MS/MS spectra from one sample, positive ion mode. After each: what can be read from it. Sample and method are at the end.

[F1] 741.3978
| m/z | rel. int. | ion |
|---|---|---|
| 155.0770 | 229 |  |
| 183.1414 | 238 |  |
| 184.1505 | 167 |  |
| 211.1425 | 147 |  |
| 212.0984 | 185 |  |
| 217.1337 | 215 | C13H17N2O+ |
| 229.1608 | 144 | C16H21O+ |
| 230.1120 | 996 |  |
| 240.1676 | 350 | C7H22N5O4+ |
| 246.1360 | 176 |  |
| 252.1396 | 250 |  |
| 284.1418 | 132 |  |
| 302.1496 | 226 | C16H20N3O3+ |
| 326.2094 | 138 |  |
| 337.2184 | 626 |  |
| 365.2193 | 270 |  |
| 366.2197 | 220 |  |
| 415.2174 | 244 |  |
| 416.2213 | 147 |  |
| 439.2884 | 206 |  |
| 440.2522 | 267 |  |
| 484.2940 | 999 |  |
| 485.2910 | 162 |  |
| 512.2897 | 934 |  |
| 513.2941 | 188 |  |
| 594.3159 | 311 |  |
| 724.3642 | 212 | C36H50N7O9+ loss of NH3 |
| 741.3884 | 379 | C36H53N8O9+ (precursor) |
Annotation: Tentatively CCC(C)C(NC(=O)C1CCCN1C(=O)CNC(=O)C1CCCN1C(=O)C(N)Cc1ccccc1)C(=O)N1CCCC1C(=O)NC(CC(N)=O)C(=O)O or a related isomer (C36H52N8O9, [M+H]+). (p = 0.50). Elutes at 158 s.
Possible structures for C36H52N8O9 [M+H]+ (probability): CCC(C)C(NC(=O)C1CCCN1C(=O)CNC(=O)C1CCCN1C(=O)C(N)Cc1ccccc1)C(=O)N1CCCC1C(=O)NC(CC(N)=O)C(=O)O 50% | CC(C)CC(NC(=O)C1CCCN1C(=O)CNC(=O)C1CCCN1C(=O)C(N)Cc1ccccc1)C(=O)N1CCCC1C(=O)NC(CC(N)=O)C(=O)O (in silico) 3% | something else 47%

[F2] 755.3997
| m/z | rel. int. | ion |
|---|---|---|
| 86.0829 | 96 |  |
| 125.0652 | 102 |  |
| 137.1793 | 126 |  |
| 167.0760 | 236 |  |
| 169.1164 | 96 |  |
| 184.1112 | 195 | C13H14N+ |
| 201.1152 | 178 |  |
| 208.1085 | 99 | C10H14N3O2+ |
| 211.1404 | 137 |  |
| 212.0991 | 379 |  |
| 213.1073 | 126 |  |
| 218.0922 | 99 | C11H12N3O2+ |
| 229.1536 | 999 |  |
| 230.1492 | 159 | C10H20N3O3+ |
| 263.1437 | 99 |  |
| 309.1432 | 110 |  |
| 310.1497 | 123 |  |
| 325.2008 | 110 |  |
| 343.2066 | 145 |  |
| 354.1595 | 104 |  |
| 356.1567 | 99 |  |
| 413.2023 | 187 |  |
| 414.2126 | 115 |  |
| 439.2888 | 269 |  |
| 440.2531 | 609 |  |
| 441.2671 | 99 |  |
| 442.2657 | 115 |  |
| 499.2774 | 104 |  |
Annotation: Likely formula C33H54N8O12 ([M+H]+, ion C33H55N8O12+). A better scan would help confirm this. (p = 0.80). Elutes at 158 s.

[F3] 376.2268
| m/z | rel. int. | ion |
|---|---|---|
| 70.0480 | 110 |  |
| 96.0378 | 52 |  |
| 110.0598 | 45 | C6H8NO+ |
| 120.0710 | 218 |  |
| 121.0765 | 76 |  |
| 129.0891 | 58 |  |
| 132.0538 | 64 |  |
| 175.0867 | 67 | C10H11N2O+ |
| 178.2215 | 62 |  |
| 183.1568 | 141 |  |
| 184.1503 | 57 |  |
| 185.1550 | 57 | C11H21O2+ loss of C9H9N3O2 |
| 209.1024 | 62 |  |
| 211.1445 | 48 | C11H19N2O2+ loss of C9H11NO2 |
| 212.1324 | 57 |  |
| 213.0754 | 53 |  |
| 217.1291 | 67 |  |
| 219.1380 | 50 | C14H19O2+ loss of C6H11N3O2 |
| 228.0880 | 53 |  |
| 229.1526 | 999 | C11H21N2O3+ loss of C9H9NO |
| 230.1547 | 167 |  |
| 232.1103 | 69 |  |
| 235.1224 | 53 |  |
| 243.1342 | 48 | C11H19N2O4+ loss of C9H11N |
| 288.0533 | 50 |  |
| 292.1165 | 46 |  |
| 305.1436 | 55 |  |
| 340.2250 | 46 |  |
Annotation: Best ion formula, uncertain: C20H30N3O4+. A better scan would help confirm this. (p = 0.70). Elutes at 160 s.
Possible structures for C20H29N3O4 [M+H]+ (probability): Phe-Pro-Ile, CCC(C)C(NC(=O)C1CCCN1C(=O)C(N)Cc1ccccc1)C(=O)O 25% | CC(C)C(NC(=O)C1CCN(C(=O)C(N)Cc2ccccc2)CC1)C(=O)O 6% | something else 69%

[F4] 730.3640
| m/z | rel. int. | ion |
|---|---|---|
| 101.0945 | 97 |  |
| 147.1086 | 162 |  |
| 159.0817 | 67 | C11H11O+ |
| 164.0892 | 83 |  |
| 181.0752 | 71 |  |
| 203.1087 | 76 |  |
| 209.1335 | 74 |  |
| 213.1160 | 76 | C9H17N4S+ |
| 215.1411 | 78 |  |
| 217.1318 | 395 |  |
| 218.1391 | 181 |  |
| 226.1527 | 97 |  |
| 229.1580 | 71 | C16H21O+ |
| 243.0748 | 126 |  |
| 244.1639 | 999 | C11H22N3O3+ |
| 245.1593 | 185 |  |
| 324.0447 | 74 |  |
| 326.2054 | 128 |  |
| 340.1350 | 171 |  |
| 344.1675 | 78 |  |
| 384.6543 | 76 |  |
| 391.2263 | 69 |  |
| 459.2064 | 259 |  |
| 487.1921 | 126 |  |
| 489.2950 | 93 |  |
| 573.2112 | 76 | C26H33N6O7S+ loss of C9H19NO |
| 658.9883 | 105 |  |
| 730.3592 | 212 | C35H52N7O8S+ (precursor) |
Annotation: Likely formula C35H51N7O8S ([M+H]+, ion C35H52N7O8S+). A better scan would help confirm this. (p = 0.74). Elutes at 162 s.
Possible structures for C35H51N7O8S [M+H]+ (probability): CSCCC(NC(=O)C1CCC(=O)N1)C(=O)N1CCCC1C(=O)NC(Cc1ccccc1)C(=O)N1CCCC1C(=O)NC(CCCCN)C(=O)O (in silico) 16% | something else 84%

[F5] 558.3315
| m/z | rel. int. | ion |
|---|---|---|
| 70.0483 | 45 |  |
| 98.0475 | 28 |  |
| 126.0464 | 20 |  |
| 147.1057 | 10 |  |
| 157.0541 | 11 |  |
| 167.1143 | 20 |  |
| 171.1448 | 105 |  |
| 172.1418 | 14 |  |
| 195.1082 | 58 | C5H15N4O4+ |
| 199.1433 | 21 |  |
| 213.1243 | 20 |  |
| 215.7825 | 10 |  |
| 229.1514 | 31 |  |
| 263.1391 | 999 | C14H19N2O3+ |
| 264.1406 | 57 |  |
| 265.1417 | 24 |  |
| 279.1017 | 10 |  |
| 326.2068 | 27 |  |
| 327.2169 | 33 |  |
| 360.1930 | 876 | C19H26N3O4+ loss of C10H18N2O2 |
| 361.1956 | 166 |  |
| 362.1967 | 21 |  |
| 363.7421 | 10 |  |
| 414.6578 | 11 |  |
| 475.3307 | 13 |  |
Annotation: [M+H]+ of C29H43N5O6; probably CC(C)C(N)C(=O)NC(C(=O)N1CCCC1C(=O)N1CCCC1C(=O)NC(Cc1ccccc1)C(=O)O)C(C)C or a near isomer. Class: Polypeptides. (p = 0.77). Elutes at 162 s.
Possible structures for C29H43N5O6 [M+H]+ (probability): CC(C)C(N)C(=O)NC(C(=O)N1CCCC1C(=O)N1CCCC1C(=O)NC(Cc1ccccc1)C(=O)O)C(C)C 77% | something else 23%

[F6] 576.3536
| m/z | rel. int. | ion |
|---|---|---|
| 110.0611 | 391 | C6H8NO+ |
| 111.0654 | 80 |  |
| 116.0634 | 107 |  |
| 120.0686 | 59 |  |
| 138.0541 | 47 |  |
| 158.0703 | 40 | C9H8N3+ |
| 178.1311 | 274 |  |
| 183.1436 | 599 |  |
| 184.1458 | 87 |  |
| 185.1552 | 83 | C11H21O2+ |
| 206.1268 | 72 |  |
| 211.1406 | 719 | C6H19N4O4+ |
| 223.1520 | 878 |  |
| 224.1534 | 149 |  |
| 229.1551 | 115 | C11H21N2O3+ |
| 230.0950 | 45 |  |
| 251.1489 | 999 |  |
| 252.1486 | 55 | C16H18N3+ |
| 297.1686 | 48 |  |
| 301.0600 | 41 |  |
| 324.2193 | 100 |  |
| 326.2104 | 395 |  |
| 327.1999 | 71 |  |
| 330.1838 | 70 | C18H24N3O3+ |
| 433.3029 | 43 |  |
| 461.2939 | 97 |  |
| 562.5484 | 49 |  |
| 576.3508 | 56 | C28H46N7O6+ (precursor) |
Annotation: Best ion formula, uncertain: C28H46N7O6+. A better scan would help confirm this. (p = 0.52). Elutes at 163 s.
Possible structures for C28H45N7O6 [M+H]+ (probability): CC(C)CC(NC(=O)C1CCCN1C(=O)C(CC(C)C)NC(=O)C(N)Cc1cnc[nH]1)C(=O)N1CCCC1C(=O)O 17% | something else 83%

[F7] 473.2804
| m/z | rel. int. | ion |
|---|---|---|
| 70.0497 | 83 |  |
| 120.0721 | 70 |  |
| 130.0468 | 53 |  |
| 167.0747 | 66 |  |
| 169.1243 | 53 |  |
| 171.0697 | 53 |  |
| 183.1427 | 52 |  |
| 200.0945 | 44 |  |
| 212.0901 | 61 |  |
| 213.1776 | 57 |  |
| 214.1279 | 55 |  |
| 217.1289 | 153 | C8H17N4O3+ |
| 229.1535 | 999 | C11H21N2O3+ |
| 230.1540 | 98 |  |
| 245.1259 | 85 |  |
| 247.0457 | 114 | C10H7N4O4+ |
| 255.1054 | 52 |  |
| 258.1790 | 46 | C12H24N3O3+ |
| 279.1758 | 55 | C20H23O+ loss of C5H14N4O4 |
| 285.1610 | 50 |  |
| 311.1068 | 66 |  |
| 318.1619 | 53 |  |
| 326.2049 | 48 | C16H28N3O4+ loss of C9H9NO |
| 327.1495 | 46 | C22H19N2O+ loss of C3H18N2O4 |
| 361.1885 | 92 |  |
| 370.1418 | 48 |  |
| 381.6841 | 88 |  |
| 395.6699 | 53 |  |
Annotation: Likely formula C25H36N4O5 ([M+H]+, ion C25H37N4O5+). A better scan would help confirm this. (p = 0.93). Elutes at 167 s.
Possible structures for C25H36N4O5 [M+H]+ (probability): CCC(C)C(NC(=O)C1CCCN1C(=O)C(Cc1ccccc1)NC(=O)C1CCCN1)C(=O)O (in silico) 17% | CC(C)CC(NC(=O)C1CCCN1C(=O)C(Cc1ccccc1)NC(=O)C1CCCN1)C(=O)O (in silico) 3% | something else 80%

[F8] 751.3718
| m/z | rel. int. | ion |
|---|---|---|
| 120.0753 | 251 |  |
| 148.0477 | 116 |  |
| 169.1277 | 402 |  |
| 181.0919 | 141 | C4H13N4O4+ |
| 197.1209 | 258 |  |
| 209.0902 | 299 |  |
| 217.1189 | 145 |  |
| 229.1548 | 182 | C11H21N2O3+ |
| 233.1270 | 625 |  |
| 244.1530 | 185 |  |
| 261.1234 | 939 | C14H17N2O3+ |
| 263.1367 | 999 |  |
| 264.1460 | 166 |  |
| 265.1216 | 201 |  |
| 268.1674 | 135 |  |
| 310.8930 | 119 |  |
| 311.1714 | 163 |  |
| 312.1192 | 126 |  |
| 326.1721 | 531 |  |
| 344.1626 | 135 |  |
| 360.1873 | 729 |  |
| 374.1730 | 324 |  |
| 392.1782 | 258 |  |
| 393.1758 | 126 |  |
| 461.2320 | 204 |  |
| 489.2379 | 845 |  |
| 490.2286 | 226 |  |
| 589.2987 | 182 |  |
Annotation: Tentatively CC(C)C(NC(=O)C1CCCN1C(=O)C(N)Cc1ccc(O)cc1)C(=O)NC(CCC(=O)O)C(=O)N1CCCC1C(=O)NC(Cc1ccccc1)C(=O)O or a related isomer (C38H50N6O10, [M+H]+). A better scan would help confirm this. (p = 0.64). Elutes at 169 s.
Possible structures for C38H50N6O10 [M+H]+ (probability): CC(C)C(NC(=O)C1CCCN1C(=O)C(N)Cc1ccc(O)cc1)C(=O)NC(CCC(=O)O)C(=O)N1CCCC1C(=O)NC(Cc1ccccc1)C(=O)O 64% | something else 36%

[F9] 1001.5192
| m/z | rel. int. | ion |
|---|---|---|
| 136.0678 | 111 |  |
| 155.0745 | 127 |  |
| 183.1452 | 226 |  |
| 211.1447 | 102 | C11H19N2O2+ |
| 217.1328 | 102 | C13H17N2O+ |
| 229.1537 | 278 |  |
| 230.1108 | 497 |  |
| 233.1268 | 196 |  |
| 240.1680 | 112 |  |
| 245.1336 | 91 |  |
| 252.1290 | 114 |  |
| 261.1253 | 436 |  |
| 268.1691 | 97 | C18H22NO+ |
| 337.2239 | 999 |  |
| 338.2296 | 243 |  |
| 342.1798 | 116 |  |
| 365.2204 | 634 |  |
| 390.1685 | 107 |  |
| 408.1927 | 124 |  |
| 476.2496 | 104 |  |
| 484.2890 | 139 |  |
| 594.3275 | 583 |  |
| 595.3301 | 182 |  |
| 609.3455 | 92 |  |
| 741.4046 | 84 |  |
| 744.4125 | 91 |  |
| 772.4019 | 90 |  |
| 1001.5128 | 270 | C50H69N10O12+ (precursor) |
Annotation: Likely formula C50H68N10O12 ([M+H]+, ion C50H69N10O12+). A better scan would help confirm this. (p = 0.92). Elutes at 173 s.
Possible structures for C50H68N10O12 [M+H]+ (probability): CCC(C)C(NC(=O)C1CCCN1C(=O)CNC(=O)C1CCCN1C(=O)C(Cc1ccccc1)NC(=O)C1CCCN1C(=O)C(N)Cc1ccc(O)cc1)C(=O)N1CCCC1C(=O)NC(CC(N)=O)C(=O)O 43% | something else 57%

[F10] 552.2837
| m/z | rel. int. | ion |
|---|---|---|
| 86.0829 | 126 |  |
| 156.1447 | 80 |  |
| 165.0624 | 58 |  |
| 179.1163 | 58 |  |
| 183.1423 | 106 |  |
| 211.1408 | 253 |  |
| 212.1487 | 92 |  |
| 217.1038 | 56 |  |
| 229.1534 | 389 |  |
| 231.1470 | 112 |  |
| 235.0917 | 76 |  |
| 237.1093 | 118 |  |
| 248.0892 | 62 |  |
| 296.1393 | 98 |  |
| 308.1464 | 68 |  |
| 313.1570 | 62 |  |
| 324.1250 | 84 |  |
| 324.2376 | 122 |  |
| 342.1425 | 297 |  |
| 343.1437 | 84 |  |
| 401.1413 | 58 |  |
| 406.6753 | 68 |  |
| 415.1772 | 60 | C24H23N4O3+ loss of C3H16NNaO3 |
| 421.3038 | 70 |  |
| 439.1885 | 610 |  |
| 440.1985 | 231 |  |
| 441.1970 | 132 |  |
| 552.2783 | 999 | C27H39N5NaO6+ (precursor) |
Annotation: Best ion formula, uncertain: C27H39N5NaO6+. A better scan would help confirm this. (p = 0.70). Elutes at 173 s.
Possible structures for C27H39N5O6 [M+Na]+ (probability): CC(C)CC(NC(=O)C1CCCN1C(=O)C(Cc1ccccc1)NC(=O)C1CCCN1C(=O)CN)C(=O)O 4% | CCC(C)C(NC(=O)C1CCCN1C(=O)C(Cc1ccccc1)NC(=O)C1CCCN1C(=O)CN)C(=O)O 3% | CCC(C)C(NC(=O)C1CCCN1C(=O)C(Cc1ccccc1)NC(=O)CNC(=O)C1CCCN1)C(=O)O (in silico) 3% | something else 90%

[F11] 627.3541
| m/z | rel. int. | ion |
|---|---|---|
| 70.0497 | 134 |  |
| 127.0761 | 225 | C7H11O2+ |
| 128.0625 | 137 |  |
| 141.0963 | 121 |  |
| 155.0778 | 526 |  |
| 183.0616 | 114 |  |
| 211.1398 | 108 | C6H19N4O4+ |
| 217.1357 | 238 | C13H17N2O+ |
| 218.1302 | 245 |  |
| 229.1535 | 950 | C11H21N2O3+ |
| 237.1185 | 134 | C7H17N4O5+ |
| 245.1279 | 245 | C14H17N2O2+ |
| 252.1309 | 153 | C7H18N5O5+ |
| 253.1414 | 114 |  |
| 285.0747 | 121 |  |
| 286.1778 | 310 |  |
| 288.1747 | 121 | C21H22N+ |
| 321.2159 | 121 |  |
| 337.2281 | 375 | C22H29N2O+ |
| 383.2269 | 999 |  |
| 384.2247 | 343 |  |
| 391.2283 | 118 |  |
| 449.2521 | 131 |  |
| 480.2834 | 186 |  |
| 484.2969 | 137 |  |
| 527.2881 | 114 | C28H39N4O6+ loss of C4H8N2O |
| 530.2812 | 127 |  |
| 627.3552 | 294 | C32H47N6O7+ (precursor) |
Annotation: Best ion formula, uncertain: C32H47N6O7+. (p = 0.58). Elutes at 175 s.
Possible structures for C32H46N6O7 [M+H]+ (probability): Isoleucine, L-prolyl-phenylalanyl-prolylglycyl-prolyl-, CCC(C)C(NC(=O)C1CCCN1C(=O)CNC(=O)C1CCCN1C(=O)C(Cc1ccccc1)NC(=O)C1CCCN1)C(=O)O 38% | something else 62%

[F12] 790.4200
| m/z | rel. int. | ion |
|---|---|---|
| 120.0712 | 40 |  |
| 121.0708 | 41 |  |
| 136.0694 | 69 |  |
| 155.0773 | 118 |  |
| 183.1565 | 31 |  |
| 217.1339 | 66 | C13H17N2O+ |
| 229.1515 | 412 |  |
| 229.8044 | 32 |  |
| 230.1512 | 41 |  |
| 233.1272 | 177 |  |
| 234.1245 | 50 | C12H16N3O2+ |
| 245.1274 | 72 | C14H17N2O2+ |
| 261.1213 | 106 |  |
| 262.1275 | 48 |  |
| 270.1451 | 64 |  |
| 286.1776 | 191 |  |
| 287.1752 | 34 |  |
| 337.2157 | 46 |  |
| 383.2279 | 999 |  |
| 384.2289 | 245 |  |
| 385.2203 | 34 |  |
| 390.1732 | 53 |  |
| 408.1886 | 147 |  |
| 530.3027 | 137 |  |
| 531.3102 | 46 |  |
| 562.2637 | 76 |  |
| 627.3557 | 45 |  |
| 790.4166 | 306 | C41H56N7O9+ (precursor) |
Annotation: Tentatively CCC(C)C(NC(=O)C1CCCN1C(=O)CNC(=O)C1CCCN1C(=O)C(Cc1ccccc1)NC(=O)C1CCCN1C(=O)C(N)Cc1ccc(O)cc1)C(=O)O or a related isomer (C41H55N7O9, [M+H]+). (p = 0.68). Elutes at 179 s.
Possible structures for C41H55N7O9 [M+H]+ (probability): CCC(C)C(NC(=O)C1CCCN1C(=O)CNC(=O)C1CCCN1C(=O)C(Cc1ccccc1)NC(=O)C1CCCN1C(=O)C(N)Cc1ccc(O)cc1)C(=O)O 68% | something else 32%

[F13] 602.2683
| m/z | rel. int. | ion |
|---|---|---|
| 70.0497 | 111 |  |
| 84.0307 | 68 |  |
| 110.0597 | 73 | C6H8NO+ |
| 133.0518 | 68 | C6H5N4+ |
| 164.0726 | 108 |  |
| 178.1277 | 93 |  |
| 211.0934 | 88 | C6H15N2O6+ |
| 215.1211 | 93 | C10H19N2OS+ |
| 216.0819 | 75 |  |
| 217.1290 | 999 | C8H17N4O3+ |
| 218.1362 | 75 |  |
| 229.1502 | 189 | C10H21N4S+ |
| 230.1333 | 75 | C10H20N3OS+ |
| 243.0881 | 136 |  |
| 245.1256 | 390 |  |
| 246.1285 | 81 |  |
| 257.0997 | 65 |  |
| 263.1377 | 96 |  |
| 296.1910 | 70 |  |
| 326.1934 | 73 |  |
| 340.1322 | 546 |  |
| 341.1520 | 70 |  |
| 359.1632 | 116 |  |
| 360.1927 | 269 |  |
| 459.2100 | 121 |  |
| 480.1923 | 68 |  |
| 571.1519 | 98 |  |
| 572.2492 | 68 | C28H38N5O6S+ loss of CH2O |
Annotation: Likely formula C29H39N5O7S ([M+H]+, ion C29H40N5O7S+). A better scan would help confirm this. (p = 0.88). Elutes at 181 s.
Possible structures for C29H39N5O7S [M+H]+ (probability): CSCCC(NC(=O)C1CCC(=O)N1)C(=O)N1CCCC1C(=O)NC(Cc1ccccc1)C(=O)N1CCCC1C(=O)O (in silico) 18% | something else 82%

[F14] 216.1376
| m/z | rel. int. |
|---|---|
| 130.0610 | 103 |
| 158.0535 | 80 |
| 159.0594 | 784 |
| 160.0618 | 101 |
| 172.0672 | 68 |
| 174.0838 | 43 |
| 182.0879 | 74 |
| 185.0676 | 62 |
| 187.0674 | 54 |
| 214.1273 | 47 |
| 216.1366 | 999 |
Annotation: Best ion formula, uncertain: C14H18NO+. A better scan would help confirm this. Elutes at 195 s.

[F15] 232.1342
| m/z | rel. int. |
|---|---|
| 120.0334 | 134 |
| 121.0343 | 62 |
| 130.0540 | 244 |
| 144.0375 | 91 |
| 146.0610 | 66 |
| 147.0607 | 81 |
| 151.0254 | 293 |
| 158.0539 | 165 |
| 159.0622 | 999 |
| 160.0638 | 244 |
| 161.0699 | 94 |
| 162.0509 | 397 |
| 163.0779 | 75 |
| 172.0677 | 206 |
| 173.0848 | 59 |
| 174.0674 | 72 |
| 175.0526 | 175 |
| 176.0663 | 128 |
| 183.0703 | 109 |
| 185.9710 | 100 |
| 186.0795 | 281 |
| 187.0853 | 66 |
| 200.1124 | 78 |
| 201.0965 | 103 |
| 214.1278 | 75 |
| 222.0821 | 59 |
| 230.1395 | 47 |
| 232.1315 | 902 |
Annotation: Ion formula C14H18NO2+; adduct and structure open. A better scan would help confirm this. Some main peaks are unassigned, so the spectrum may be mixed. Elutes at 204 s.

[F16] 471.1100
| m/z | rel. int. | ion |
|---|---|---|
| 173.0848 | 36 |  |
| 187.0417 | 75 |  |
| 190.0878 | 53 |  |
| 212.0900 | 55 |  |
| 226.0705 | 47 |  |
| 228.1262 | 58 |  |
| 237.0400 | 45 |  |
| 238.0224 | 77 |  |
| 244.1662 | 132 |  |
| 245.1457 | 53 |  |
| 247.0453 | 999 |  |
| 248.0476 | 505 |  |
| 249.1457 | 64 |  |
| 250.1115 | 55 |  |
| 260.1594 | 58 |  |
| 262.0442 | 70 |  |
| 265.0601 | 40 |  |
| 266.0630 | 45 |  |
| 282.1442 | 57 |  |
| 284.1284 | 47 |  |
| 289.0706 | 40 |  |
| 295.1714 | 49 |  |
| 330.1306 | 60 | C25H16N+ loss of CN3NaO4 |
| 341.1657 | 55 |  |
| 357.6666 | 60 |  |
| 395.2007 | 38 |  |
Annotation: Best ion formula, uncertain: C26H16N4NaO4+. A better scan would help confirm this. (p = 0.83). Elutes at 204 s.
Possible structures for C13H8N2O2 [2M+Na]+ (probability): phenazine-1-carboxylic acid, O=C(O)c1cccc2nc3ccccc3nc12 30% | something else 70%

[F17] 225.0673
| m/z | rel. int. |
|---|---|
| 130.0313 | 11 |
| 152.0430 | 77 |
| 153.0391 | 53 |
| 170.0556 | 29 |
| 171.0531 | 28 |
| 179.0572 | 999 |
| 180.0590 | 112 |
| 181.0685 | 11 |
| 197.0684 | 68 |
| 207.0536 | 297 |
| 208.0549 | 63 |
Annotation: Best ion formula, uncertain: C13H9N2O2+. A better scan would help confirm this. Some main peaks are unassigned, so the spectrum may be mixed. Elutes at 205 s.

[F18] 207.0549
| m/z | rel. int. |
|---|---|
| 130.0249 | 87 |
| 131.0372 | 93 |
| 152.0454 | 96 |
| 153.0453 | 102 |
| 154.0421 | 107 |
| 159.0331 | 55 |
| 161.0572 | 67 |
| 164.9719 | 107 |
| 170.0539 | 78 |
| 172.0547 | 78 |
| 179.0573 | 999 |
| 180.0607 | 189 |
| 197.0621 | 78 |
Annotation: Best ion formula, uncertain: C13H7N2O+. A better scan would help confirm this. Elutes at 206 s.

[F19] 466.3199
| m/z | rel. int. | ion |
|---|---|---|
| 137.0892 | 124 |  |
| 145.0934 | 233 |  |
| 158.0760 | 305 |  |
| 169.0706 | 121 | C5H13O6+ |
| 179.1414 | 131 | C12H19O+ |
| 183.1177 | 170 | C14H15+ |
| 185.0980 | 193 | C13H13O+ |
| 199.1470 | 203 | C15H19+ |
| 209.1265 | 331 |  |
| 212.1229 | 128 |  |
| 213.1600 | 498 |  |
| 215.1705 | 160 |  |
| 225.1737 | 147 |  |
| 227.1437 | 672 | C16H19O+ |
| 229.1591 | 380 | C16H21O+ |
| 235.1399 | 151 |  |
| 243.1697 | 144 |  |
| 293.2189 | 328 |  |
| 313.2577 | 128 |  |
| 319.2420 | 390 | C24H31+ loss of C2H13NO6 |
| 337.2517 | 920 | C24H33O+ loss of C2H11NO5 |
| 338.2631 | 377 |  |
| 339.2493 | 131 | C20H35O4+ loss of C6H9NO2 |
| 412.2847 | 999 | C26H38NO3+ loss of 3 H2O |
| 413.2843 | 246 |  |
| 414.2930 | 174 |  |
| 430.7090 | 124 |  |
| 431.3045 | 121 |  |
Annotation: [M+H]+ of C26H43NO6; probably glycocholic acid, CC(CCC(=O)NCC(=O)O)C1CCC2C3C(O)CC4CC(O)CCC4(C)C3CC(O)C12C or a near isomer. (p = 0.75). Elutes at 216 s.

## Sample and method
Sample origin: Pseudomonas aeruginosa
MS platform: microTOF LC
Preparation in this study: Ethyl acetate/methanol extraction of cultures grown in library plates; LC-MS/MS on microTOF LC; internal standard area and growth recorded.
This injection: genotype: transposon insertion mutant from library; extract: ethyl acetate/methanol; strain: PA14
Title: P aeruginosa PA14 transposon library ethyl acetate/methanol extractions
